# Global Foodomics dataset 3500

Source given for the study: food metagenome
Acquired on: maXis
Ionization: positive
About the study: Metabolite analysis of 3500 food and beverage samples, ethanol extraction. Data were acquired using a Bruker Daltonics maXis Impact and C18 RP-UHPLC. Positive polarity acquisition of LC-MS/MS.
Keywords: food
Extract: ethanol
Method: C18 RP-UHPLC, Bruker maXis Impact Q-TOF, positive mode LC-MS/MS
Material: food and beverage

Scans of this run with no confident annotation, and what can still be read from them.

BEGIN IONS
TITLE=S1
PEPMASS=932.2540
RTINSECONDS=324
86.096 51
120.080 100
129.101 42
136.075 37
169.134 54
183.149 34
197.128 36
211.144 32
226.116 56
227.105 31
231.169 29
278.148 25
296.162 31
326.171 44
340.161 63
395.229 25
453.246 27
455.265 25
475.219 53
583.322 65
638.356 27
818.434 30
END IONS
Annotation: Low-mass fragments fit 136.075 C8H10NO+, 120.080 C8H10N+, 86.096 C5H12N+.

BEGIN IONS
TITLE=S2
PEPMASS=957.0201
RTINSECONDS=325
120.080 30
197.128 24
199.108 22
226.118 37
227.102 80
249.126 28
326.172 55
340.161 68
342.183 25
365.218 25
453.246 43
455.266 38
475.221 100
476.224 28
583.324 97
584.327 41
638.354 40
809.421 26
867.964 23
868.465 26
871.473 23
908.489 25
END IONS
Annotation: Low-mass fragments fit 120.080 C8H10N+.

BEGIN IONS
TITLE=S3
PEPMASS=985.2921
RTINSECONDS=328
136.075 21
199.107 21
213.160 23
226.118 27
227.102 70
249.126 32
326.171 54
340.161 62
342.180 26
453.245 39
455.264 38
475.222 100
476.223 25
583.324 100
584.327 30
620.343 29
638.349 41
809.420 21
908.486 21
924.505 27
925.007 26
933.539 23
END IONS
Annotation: Low-mass fragments fit 136.075 C8H10NO+.

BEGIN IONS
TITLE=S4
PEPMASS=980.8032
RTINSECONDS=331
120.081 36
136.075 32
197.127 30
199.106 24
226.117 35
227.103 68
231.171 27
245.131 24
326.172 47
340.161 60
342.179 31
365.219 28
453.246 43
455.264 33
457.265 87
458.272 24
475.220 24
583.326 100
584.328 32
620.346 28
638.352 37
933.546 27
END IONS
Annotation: Low-mass fragments fit 136.075 C8H10NO+.

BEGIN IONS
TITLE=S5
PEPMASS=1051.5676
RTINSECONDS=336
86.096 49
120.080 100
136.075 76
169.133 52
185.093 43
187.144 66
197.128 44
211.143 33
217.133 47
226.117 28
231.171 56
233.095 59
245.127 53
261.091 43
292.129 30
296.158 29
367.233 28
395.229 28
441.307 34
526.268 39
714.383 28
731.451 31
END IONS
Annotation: Low-mass fragments fit 169.133 C9H17N2O+, 136.075 C8H10NO+, 120.080 C8H10N+, 86.096 C5H12N+.

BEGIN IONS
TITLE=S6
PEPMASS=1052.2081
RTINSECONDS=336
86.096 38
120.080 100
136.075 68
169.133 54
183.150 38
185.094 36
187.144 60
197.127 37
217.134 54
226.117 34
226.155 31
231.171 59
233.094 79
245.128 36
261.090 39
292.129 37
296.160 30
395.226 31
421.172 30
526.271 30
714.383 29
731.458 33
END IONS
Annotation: Low-mass fragments fit 169.133 C9H17N2O+, 120.080 C8H10N+, 86.096 C5H12N+.

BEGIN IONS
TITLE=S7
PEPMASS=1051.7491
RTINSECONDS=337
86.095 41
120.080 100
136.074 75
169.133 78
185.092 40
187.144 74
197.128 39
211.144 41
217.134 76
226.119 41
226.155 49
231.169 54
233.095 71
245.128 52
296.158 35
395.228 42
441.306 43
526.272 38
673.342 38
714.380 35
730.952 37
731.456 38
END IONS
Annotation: Low-mass fragments fit 169.133 C9H17N2O+, 120.080 C8H10N+.

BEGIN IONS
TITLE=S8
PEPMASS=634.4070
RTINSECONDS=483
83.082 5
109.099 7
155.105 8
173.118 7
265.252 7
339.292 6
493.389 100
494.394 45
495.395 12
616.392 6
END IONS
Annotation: Composition C32H61NO9P+; not identified further. A better scan would help confirm this.

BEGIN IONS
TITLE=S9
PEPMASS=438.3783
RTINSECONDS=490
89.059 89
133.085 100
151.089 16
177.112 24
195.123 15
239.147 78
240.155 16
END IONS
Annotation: Ion C23H52NO6+, likely [M+NH4]+ of C23H48O6; structure open.
Chance of each structure for C23H48O6 [M+NH4]+: 2-[2-[2-[2-(2-tridecoxyethoxy)ethoxy]ethoxy]ethoxy]ethanol, CCCCCCCCCCCCCOCCOCCOCCOCCOCCO, p=0.13; CCCCCCCCCCCC(C)OCCOCCOCCOCCOCCO (in silico), p=0.08; CCCCCCCC(CCCCC)OCCOCCOCCOCCOCCO, p=0.03; something else, p=0.76

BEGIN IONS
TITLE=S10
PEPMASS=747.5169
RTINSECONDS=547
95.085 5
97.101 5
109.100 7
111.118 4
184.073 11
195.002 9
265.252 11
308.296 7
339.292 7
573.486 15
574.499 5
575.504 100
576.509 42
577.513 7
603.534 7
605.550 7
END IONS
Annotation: Tentative composition C40H76O10P+. A better scan would help confirm this.

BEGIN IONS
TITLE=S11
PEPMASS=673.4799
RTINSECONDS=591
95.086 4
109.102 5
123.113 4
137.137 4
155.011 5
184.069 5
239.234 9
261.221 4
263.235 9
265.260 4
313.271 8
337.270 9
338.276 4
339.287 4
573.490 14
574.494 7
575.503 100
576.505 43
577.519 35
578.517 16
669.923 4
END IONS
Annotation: Precursor loses H3PO4 to 575.503. Composition C37H70O8P+; not identified further.
